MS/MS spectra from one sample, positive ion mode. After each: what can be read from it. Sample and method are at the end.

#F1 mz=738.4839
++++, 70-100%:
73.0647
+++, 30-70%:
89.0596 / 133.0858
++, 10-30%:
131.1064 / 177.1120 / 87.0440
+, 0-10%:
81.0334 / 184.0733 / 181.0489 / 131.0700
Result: Likely formula C33H68O16 ([M+NH4]+, ion C33H72NO16+). (p = 0.75). Observed at 4.2 min.
Ranked candidates for C33H68O16 [M+NH4]+: 0.43 CCCOCCOCCOCCOCCOCCOCCOCCOCCOCCOCCOCCOCCOCCOCCOCCO | 0.57 other
Peak formulas, by exact mass: 73.0647 C4H9O+ | 81.0334 C5H5O+ | 87.0440 C4H7O2+ | 89.0596 C4H9O2+ | 131.0700 C6H11O3+ | 131.1064 C7H15O2+ | 133.0858 C6H13O3+ | 177.1120 C8H17O4+ | 181.0489 C9H9O4+

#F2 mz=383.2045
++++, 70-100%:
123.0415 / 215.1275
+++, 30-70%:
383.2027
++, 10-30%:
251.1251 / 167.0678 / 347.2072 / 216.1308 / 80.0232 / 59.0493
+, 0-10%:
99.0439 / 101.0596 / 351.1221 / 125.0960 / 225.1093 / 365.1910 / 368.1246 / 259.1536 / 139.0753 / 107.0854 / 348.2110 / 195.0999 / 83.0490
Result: Fragments with one fitting formula: 125.0960 C8H13O+, 101.0596 C5H9O2+, 99.0439 C5H7O2+, 59.0493 C3H7O+. Tentative formulas, best first: C18H32NaO7+, score 0.10. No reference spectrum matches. Observed at 4.0 min.

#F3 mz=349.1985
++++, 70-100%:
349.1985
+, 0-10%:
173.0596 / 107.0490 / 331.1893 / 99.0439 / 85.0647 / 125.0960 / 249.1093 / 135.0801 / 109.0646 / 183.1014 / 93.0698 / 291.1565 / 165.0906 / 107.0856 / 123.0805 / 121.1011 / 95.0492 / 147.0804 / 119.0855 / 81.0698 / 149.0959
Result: Best ion formula, uncertain: C18H30NaO5+. A better scan would help confirm this. (p = 0.80). Observed at 4.0 min.
Peak formulas, by exact mass: 81.0698 C6H9+ | 85.0647 C5H9O+ | 93.0698 C7H9+ | 95.0492 C6H7O+ | 99.0439 C5H7O2+ | 107.0490 C7H7O+ | 107.0856 C8H11+ | 109.0646 C7H9O+ | 119.0855 C9H11+ | 121.1011 C9H13+ | 123.0805 C8H11O+ | 125.0960 C8H13O+ | 135.0801 C9H11O+ | 147.0804 C10H11O+ | 149.0959 C10H13O+ | 165.0906 C10H13O2+ | 173.0596 C11H9O2+ | 183.1014 C10H15O3+ | 249.1093 C12H18NaO4+ | 291.1565 C15H24NaO4+ (loss of C3H6O) | 349.1985 C18H30NaO5+ precursor

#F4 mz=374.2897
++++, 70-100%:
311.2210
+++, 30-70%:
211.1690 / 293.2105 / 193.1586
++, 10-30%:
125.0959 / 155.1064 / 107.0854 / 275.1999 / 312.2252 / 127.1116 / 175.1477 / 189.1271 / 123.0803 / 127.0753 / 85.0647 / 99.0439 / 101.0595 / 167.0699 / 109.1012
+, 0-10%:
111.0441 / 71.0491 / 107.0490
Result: Composition C20H40NO5+; not identified further. A better scan would help confirm this. (p = 0.91). Observed at 4.1 min.
Peak formulas, by exact mass: 71.0491 C4H7O+ | 85.0647 C5H9O+ | 99.0439 C5H7O2+ | 101.0595 C5H9O2+ | 107.0490 C7H7O+ | 107.0854 C8H11+ | 109.1012 C8H13+ | 111.0441 C6H7O2+ | 123.0803 C8H11O+ | 125.0959 C8H13O+ | 127.0753 C7H11O2+ | 127.1116 C8H15O+ | 155.1064 C9H15O2+ | 167.0699 C9H11O3+ | 175.1477 C13H19+ | 189.1271 C13H17O+ | 193.1586 C13H21O+ | 211.1690 C13H23O2+ | 275.1999 C18H27O2+ (loss of C2H13NO3) | 293.2105 C18H29O3+ (loss of C2H11NO2) | 311.2210 C18H31O4+ (loss of C2H9NO)

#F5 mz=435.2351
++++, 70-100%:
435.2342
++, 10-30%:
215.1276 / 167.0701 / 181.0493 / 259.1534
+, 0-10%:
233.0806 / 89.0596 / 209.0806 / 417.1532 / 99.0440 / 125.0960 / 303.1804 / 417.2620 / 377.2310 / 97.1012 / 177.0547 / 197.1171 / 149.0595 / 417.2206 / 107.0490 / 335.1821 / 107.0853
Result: Best ion formula, uncertain: C22H36NaO7+. (p = 0.56). Observed at 4.1 min.
Peak formulas, by exact mass: 89.0596 C4H9O2+ | 97.1012 C7H13+ | 99.0440 C5H7O2+ | 107.0490 C7H7O+ | 107.0853 C8H11+ | 125.0960 C8H13O+ | 149.0595 C9H9O2+ | 167.0701 C9H11O3+ | 177.0547 C10H9O3+ | 181.0493 C9H9O4+ | 197.1171 C11H17O3+ | 209.0806 C11H13O4+ | 215.1276 C11H19O4+ | 233.0806 C13H13O4+ | 259.1534 C13H23O5+ | 303.1804 C15H27O6+ | 335.1821 C17H28NaO5+ | 377.2310 C22H33O5+ (loss of H3NaO2) | 435.2342 C22H36NaO7+ precursor

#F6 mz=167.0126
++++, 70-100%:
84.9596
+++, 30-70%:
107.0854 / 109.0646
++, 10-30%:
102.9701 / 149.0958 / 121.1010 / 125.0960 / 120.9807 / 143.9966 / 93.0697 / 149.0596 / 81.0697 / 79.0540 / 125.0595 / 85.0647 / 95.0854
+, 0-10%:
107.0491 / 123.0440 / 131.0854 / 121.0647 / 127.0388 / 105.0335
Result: Likely inorganic or metal-containing ion. A better scan would help confirm this. (p = 0.78). Observed at 4.0 min.

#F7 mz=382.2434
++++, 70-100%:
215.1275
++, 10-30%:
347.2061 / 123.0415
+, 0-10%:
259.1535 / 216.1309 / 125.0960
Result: Composition C17H36NO8+; not identified further. A better scan would help confirm this. Some main peaks are unassigned, so the spectrum may be mixed. Observed at 4.0 min.

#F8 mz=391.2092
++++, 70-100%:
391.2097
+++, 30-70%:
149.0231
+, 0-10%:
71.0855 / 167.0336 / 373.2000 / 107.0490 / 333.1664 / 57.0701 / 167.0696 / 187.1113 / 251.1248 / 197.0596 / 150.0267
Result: Best ion formula, uncertain: C20H32NaO6+. (p = 0.67). Observed at 4.0 min.
Peak formulas, by exact mass: 57.0701 C4H9+ | 71.0855 C5H11+ | 107.0490 C7H7O+ | 149.0231 C8H5O3+ | 167.0336 C8H7O4+ | 167.0696 C9H11O3+ | 187.1113 C13H15O+ | 197.0596 C13H9O2+ | 251.1248 C12H20NaO4+ | 333.1664 C17H26NaO5+ (loss of C3H6O) | 391.2097 C20H32NaO6+ precursor

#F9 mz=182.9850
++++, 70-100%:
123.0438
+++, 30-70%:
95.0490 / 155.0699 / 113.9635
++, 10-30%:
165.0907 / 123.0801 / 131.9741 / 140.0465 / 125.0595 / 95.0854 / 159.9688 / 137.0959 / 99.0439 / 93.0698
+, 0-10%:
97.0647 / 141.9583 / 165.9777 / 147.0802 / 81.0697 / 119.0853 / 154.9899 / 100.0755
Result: Likely iron adduct ion: FeC5H7N2O2+. A better scan would help confirm this. (p = 0.86). Observed at 4.0 min.

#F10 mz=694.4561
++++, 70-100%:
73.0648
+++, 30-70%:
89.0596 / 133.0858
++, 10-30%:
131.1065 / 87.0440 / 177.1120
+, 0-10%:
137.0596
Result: Fragments with one fitting formula: 137.0596 C8H9O2+, 133.0858 C6H13O3+, 131.1065 C7H15O2+, 89.0596 C4H9O2+, 87.0440 C4H7O2+, 73.0648 C4H9O+. Often a marker: 133.0858 (polyethylene glycol unit), 89.0596 (polyethylene glycol unit); isomers are possible. Formula: undetermined. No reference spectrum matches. Observed at 4.1 min.

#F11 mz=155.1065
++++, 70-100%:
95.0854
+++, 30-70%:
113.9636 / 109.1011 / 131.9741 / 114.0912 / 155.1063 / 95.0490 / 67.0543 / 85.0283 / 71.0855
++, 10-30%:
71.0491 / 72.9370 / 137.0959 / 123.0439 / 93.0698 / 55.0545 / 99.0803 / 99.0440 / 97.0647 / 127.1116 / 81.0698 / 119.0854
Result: Likely formula C9H14O2 ([M+H]+, ion C9H15O2+). (p = 0.81). Observed at 4.2 min.
Ranked candidates for C9H14O2 [M+H]+: 0.09 4-Oxo-2-nonenal, CCCCCC(=O)C=CC=O | 0.09 5-pentyl-3H-furan-2-one, CCCCCC1=CCC(=O)O1 | 0.03 2-propan-2-ylcyclohexane-1,4-dione, CC(C)C1CC(=O)CCC1=O | 0.79 other
Peak formulas, by exact mass: 55.0545 C4H7+ | 67.0543 C5H7+ (loss of C4H8O2) | 71.0491 C4H7O+ (loss of C5H8O) | 71.0855 C5H11+ (loss of C4H4O2) | 81.0698 C6H9+ (loss of C3H6O2) | 85.0283 C4H5O2+ (loss of C5H10) | 93.0698 C7H9+ (loss of C2H6O2) | 95.0490 C6H7O+ (loss of C3H8O) | 95.0854 C7H11+ (loss of C2H4O2) | 97.0647 C6H9O+ (loss of C3H6O) | 99.0440 C5H7O2+ (loss of C4H8) | 99.0803 C6H11O+ (loss of C3H4O) | 109.1011 C8H13+ (loss of CH2O2) | 119.0854 C9H11+ (loss of 2 H2O) | 127.1116 C8H15O+ (loss of CO) | 137.0959 C9H13O+ (loss of H2O) | 155.1063 C9H15O2+ precursor

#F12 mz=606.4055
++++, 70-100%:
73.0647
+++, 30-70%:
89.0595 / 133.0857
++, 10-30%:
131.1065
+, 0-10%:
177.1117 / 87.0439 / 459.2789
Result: Likely formula C27H56O13 ([M+NH4]+, ion C27H60NO13+). A better scan would help confirm this. (p = 0.91). Observed at 4.0 min.
Peak formulas, by exact mass: 73.0647 C4H9O+ | 87.0439 C4H7O2+ | 89.0595 C4H9O2+ | 131.1065 C7H15O2+ | 133.0857 C6H13O3+ | 177.1117 C8H17O4+ | 459.2789 C20H43O11+

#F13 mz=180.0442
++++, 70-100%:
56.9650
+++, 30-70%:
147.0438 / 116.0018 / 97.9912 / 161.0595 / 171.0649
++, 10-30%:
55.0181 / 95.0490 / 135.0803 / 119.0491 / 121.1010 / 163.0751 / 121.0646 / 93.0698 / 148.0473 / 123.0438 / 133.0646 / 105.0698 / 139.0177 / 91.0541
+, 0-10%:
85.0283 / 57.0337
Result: Fragments with one fitting formula: 105.0698 C8H9+, 85.0283 C4H5O2+, 57.0337 C3H5O+, 55.0181 C3H3O+. Formula: undetermined. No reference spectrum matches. Observed at 4.0 min.

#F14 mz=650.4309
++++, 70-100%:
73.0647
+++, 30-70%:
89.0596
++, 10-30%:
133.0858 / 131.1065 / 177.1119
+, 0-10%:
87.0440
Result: Likely formula C29H60O14 ([M+NH4]+, ion C29H64NO14+). A better scan would help confirm this. (p = 0.82). Observed at 4.0 min.
Peak formulas, by exact mass: 73.0647 C4H9O+ | 87.0440 C4H7O2+ | 89.0596 C4H9O2+ | 131.1065 C7H15O2+ | 133.0858 C6H13O3+ | 177.1119 C8H17O4+

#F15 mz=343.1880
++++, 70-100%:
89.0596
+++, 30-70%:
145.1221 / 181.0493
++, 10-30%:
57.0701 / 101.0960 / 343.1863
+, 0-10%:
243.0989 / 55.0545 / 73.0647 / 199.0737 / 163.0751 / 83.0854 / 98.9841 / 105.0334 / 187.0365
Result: Fragments with one fitting formula: 145.1221 C8H17O2+, 101.0960 C6H13O+, 89.0596 C4H9O2+, 83.0854 C6H11+, 73.0647 C4H9O+, 57.0701 C4H9+, 55.0545 C4H7+. Often a marker: 89.0596 (polyethylene glycol unit); isomers are possible. Tentative formulas, best first: C14H32O7P+, score 0.10. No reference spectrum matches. Observed at 4.2 min.

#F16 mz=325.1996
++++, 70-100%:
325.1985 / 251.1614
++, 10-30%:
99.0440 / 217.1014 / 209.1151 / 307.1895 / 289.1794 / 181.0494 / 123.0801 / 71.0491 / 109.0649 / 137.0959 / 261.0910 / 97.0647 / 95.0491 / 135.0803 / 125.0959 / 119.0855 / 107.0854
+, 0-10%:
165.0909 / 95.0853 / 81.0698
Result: Neutral losses: H2O to 307.1895, 2 H2O to 289.1794. Fragments with one fitting formula: 165.0909 C10H13O2+, 137.0959 C9H13O+, 135.0803 C9H11O+, 125.0959 C8H13O+, 123.0801 C8H11O+, 119.0855 C9H11+, 109.0649 C7H9O+, 107.0854 C8H11+, 99.0440 C5H7O2+, 97.0647 C6H9O+, 95.0853 C7H11+, 95.0491 C6H7O+, 81.0698 C6H9+, 71.0491 C4H7O+. Formula: undetermined. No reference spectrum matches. Observed at 3.9 min.

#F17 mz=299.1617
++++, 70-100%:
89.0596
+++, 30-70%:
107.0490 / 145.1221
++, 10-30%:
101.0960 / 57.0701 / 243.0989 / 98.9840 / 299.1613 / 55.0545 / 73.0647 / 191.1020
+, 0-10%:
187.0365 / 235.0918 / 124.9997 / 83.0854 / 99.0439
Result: [M+H]+ of C12H27O6P; a weak lead is Bis(2-butoxyethyl) hydrogen phosphate, CCCCOCCOP(=O)(O)OCCOCCCC or something close to it. A better scan would help confirm this. (p = 0.64). Observed at 3.9 min.
Ranked candidates for C12H27O6P [M+H]+: 0.14 Bis(2-butoxyethyl) hydrogen phosphate, CCCCOCCOP(=O)(O)OCCOCCCC | 0.86 other
Peak formulas, by exact mass: 55.0545 C4H7+ | 57.0701 C4H9+ | 73.0647 C4H9O+ | 83.0854 C6H11+ | 89.0596 C4H9O2+ | 98.9840 H4O4P+ | 99.0439 C5H7O2+ | 101.0960 C6H13O+ | 107.0490 C7H7O+ | 124.9997 C2H6O4P+ | 145.1221 C8H17O2+ | 187.0365 C4H12O6P+ | 243.0989 C8H20O6P+ (loss of C4H8) | 299.1613 C12H28O6P+ precursor

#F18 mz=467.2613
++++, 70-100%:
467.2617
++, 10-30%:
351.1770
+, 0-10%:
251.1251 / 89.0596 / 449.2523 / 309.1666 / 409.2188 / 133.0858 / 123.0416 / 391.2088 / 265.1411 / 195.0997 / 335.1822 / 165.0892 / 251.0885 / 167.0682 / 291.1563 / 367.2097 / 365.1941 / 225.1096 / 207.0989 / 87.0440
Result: Likely formula C23H40O8 ([M+Na]+, ion C23H40NaO8+). (p = 0.80). Observed at 4.1 min.
Peak formulas, by exact mass: 87.0440 C4H7O2+ | 89.0596 C4H9O2+ | 123.0416 C5H8NaO2+ | 133.0858 C6H13O3+ | 165.0892 C8H14NaO2+ | 167.0682 C7H12NaO3+ | 195.0997 C9H16NaO3+ | 207.0989 C10H16NaO3+ | 225.1096 C10H18NaO4+ | 251.0885 C11H16NaO5+ | 251.1251 C12H20NaO4+ | 265.1411 C13H22NaO4+ | 291.1563 C15H24NaO4+ | 309.1666 C15H26NaO5+ | 335.1822 C17H28NaO5+ | 351.1770 C17H28NaO6+ | 365.1941 C18H30NaO6+ | 367.2097 C18H32NaO6+ | 391.2088 C20H32NaO6+ (loss of C3H8O2) | 409.2188 C20H34NaO7+ (loss of C3H6O) | 467.2617 C23H40NaO8+ precursor

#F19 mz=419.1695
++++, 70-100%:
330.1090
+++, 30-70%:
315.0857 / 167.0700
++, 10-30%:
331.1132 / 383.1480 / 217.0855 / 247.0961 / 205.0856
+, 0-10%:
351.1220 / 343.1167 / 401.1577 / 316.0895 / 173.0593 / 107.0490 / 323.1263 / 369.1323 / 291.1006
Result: [M+H]+ of C22H26O8; probably syringaresinol, COc1cc(C2OCC3C(c4cc(OC)c(O)c(OC)c4)OCC23)cc(OC)c1O or a near isomer. (p = 0.80). Observed at 4.0 min.
Ranked candidates for C22H26O8 [M+H]+: 0.34 syringaresinol, COc1cc(C2OCC3C(c4cc(OC)c(O)c(OC)c4)OCC23)cc(OC)c1O | 0.66 other
Peak formulas, by exact mass: 107.0490 C7H7O+ | 167.0700 C9H11O3+ | 173.0593 C11H9O2+ | 205.0856 C12H13O3+ | 217.0855 C13H13O3+ | 247.0961 C14H15O4+ | 291.1006 C19H15O3+ | 315.0857 C17H15O6+ | 330.1090 C18H18O6+• | 343.1167 C19H19O6+ (loss of C3H8O2) | 351.1220 C21H19O5+ (loss of CH8O3) | 369.1323 C21H21O6+ (loss of CH6O2) | 383.1480 C22H23O6+ (loss of 2 H2O)

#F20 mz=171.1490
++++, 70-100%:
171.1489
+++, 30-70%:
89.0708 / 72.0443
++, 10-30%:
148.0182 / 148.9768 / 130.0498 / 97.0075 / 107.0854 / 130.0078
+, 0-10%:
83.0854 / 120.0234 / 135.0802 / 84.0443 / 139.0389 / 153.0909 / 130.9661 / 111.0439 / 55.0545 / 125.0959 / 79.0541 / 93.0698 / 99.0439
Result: [M+H]+ of C9H18N2O; a weak lead is 3-Cyclohexyl-1,1-dimethylurea, CN(C)C(=O)NC1CCCCC1 or something close to it. Observed at 4.1 min.

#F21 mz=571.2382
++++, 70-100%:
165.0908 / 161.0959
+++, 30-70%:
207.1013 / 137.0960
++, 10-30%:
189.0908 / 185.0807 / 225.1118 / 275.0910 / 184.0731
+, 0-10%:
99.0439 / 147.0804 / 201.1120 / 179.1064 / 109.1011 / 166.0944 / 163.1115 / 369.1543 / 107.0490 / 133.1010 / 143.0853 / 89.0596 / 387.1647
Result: Likely formula C27H38O13 ([M+H]+, ion C27H39O13+). (p = 0.89). Observed at 4.1 min.
Peak formulas, by exact mass: 89.0596 C4H9O2+ | 99.0439 C5H7O2+ | 107.0490 C7H7O+ | 109.1011 C8H13+ | 133.1010 C10H13+ | 137.0960 C9H13O+ | 143.0853 C11H11+ | 147.0804 C10H11O+ | 161.0959 C11H13O+ | 163.1115 C11H15O+ | 165.0908 C10H13O2+ | 179.1064 C11H15O2+ | 184.0731 C9H12O4+• | 185.0807 C9H13O4+ | 189.0908 C12H13O2+ | 201.1120 C10H17O4+ | 207.1013 C12H15O3+ | 225.1118 C12H17O4+ | 275.0910 C15H15O5+ | 369.1543 C18H25O8+ | 387.1647 C18H27O9+

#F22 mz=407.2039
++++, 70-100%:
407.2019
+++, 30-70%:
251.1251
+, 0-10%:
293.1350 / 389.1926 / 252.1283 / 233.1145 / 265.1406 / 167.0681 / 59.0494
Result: Best ion formula, uncertain: C20H32NaO7+. (p = 0.71). Observed at 4.1 min.
Peak formulas, by exact mass: 59.0494 C3H7O+ | 167.0681 C7H12NaO3+ | 233.1145 C12H18NaO3+ | 251.1251 C12H20NaO4+ | 265.1406 C13H22NaO4+ | 293.1350 C14H22NaO5+ | 389.1926 C20H30NaO6+ (loss of H2O) | 407.2019 C20H32NaO7+ precursor

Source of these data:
Source given for the study: built environment
Acquired on: Q Exactive
Study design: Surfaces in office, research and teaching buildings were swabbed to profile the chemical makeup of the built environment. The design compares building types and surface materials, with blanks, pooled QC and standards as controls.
Sample: material: cloth surface swab; surface location: floor_addIfOfficeOrLab; extract: 50% ethanol; setting: office building; method: C18 positive ESI Q Exactive Plus
Title: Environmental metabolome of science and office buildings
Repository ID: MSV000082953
